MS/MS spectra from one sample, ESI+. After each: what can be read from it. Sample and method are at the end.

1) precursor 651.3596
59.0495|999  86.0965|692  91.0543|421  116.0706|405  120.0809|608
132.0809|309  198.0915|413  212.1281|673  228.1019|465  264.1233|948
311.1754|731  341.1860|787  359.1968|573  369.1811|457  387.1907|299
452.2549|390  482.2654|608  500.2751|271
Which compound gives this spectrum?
Tentative composition C32H51N4O10+. (p = 0.64). Eluted at 206 s.
Peak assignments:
- m/z 59.0495 C3H7O+
- m/z 86.0965 C5H12N+
- m/z 91.0543 C7H7+
- m/z 116.0706 C5H10NO2+
- m/z 120.0809 C8H10N+
- m/z 132.0809 C9H10N+
- m/z 198.0915 C13H12NO+
- m/z 212.1281 C11H18NO3+
- m/z 228.1019 C14H14NO2+
- m/z 264.1233 C14H18NO4+
- m/z 311.1754 C19H23N2O2+
- m/z 341.1860 C20H25N2O3+
- m/z 359.1968 C20H27N2O4+
- m/z 369.1811 C21H25N2O4+
- m/z 387.1907 C21H27N2O5+
- m/z 452.2549 C28H36O5+•
- m/z 482.2654 C29H38O6+•
- m/z 500.2751 C27H38N3O6+

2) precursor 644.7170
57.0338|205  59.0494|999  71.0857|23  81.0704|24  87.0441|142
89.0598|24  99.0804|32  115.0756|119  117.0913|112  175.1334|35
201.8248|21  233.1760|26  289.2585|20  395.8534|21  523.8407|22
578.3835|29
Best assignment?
Fragments with one fitting formula: 117.0913 C6H13O2+, 115.0756 C6H11O2+, 87.0441 C4H7O2+, 59.0494 C3H7O+, 57.0338 C3H5O+. No formula scored well. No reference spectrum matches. Eluted at 272 s.

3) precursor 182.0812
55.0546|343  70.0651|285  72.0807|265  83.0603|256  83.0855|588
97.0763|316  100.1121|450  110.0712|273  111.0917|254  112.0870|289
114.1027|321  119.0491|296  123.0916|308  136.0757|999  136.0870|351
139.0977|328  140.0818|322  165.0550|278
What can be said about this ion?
C9H12NO3+; most likely C9H11NO3 as [M+H]+. No structure assigned. Eluted at 285 s.

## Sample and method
Species: Mus musculus
MS platform: Q Exactive
Run details: treatment: uninfected control; method: reverse phase C8, positive ESI, Q Exactive Plus, ddMS2; material: colon contents; time: 12 days post infection
Project: Mice GIMap Large-Intestine Positive
Accession: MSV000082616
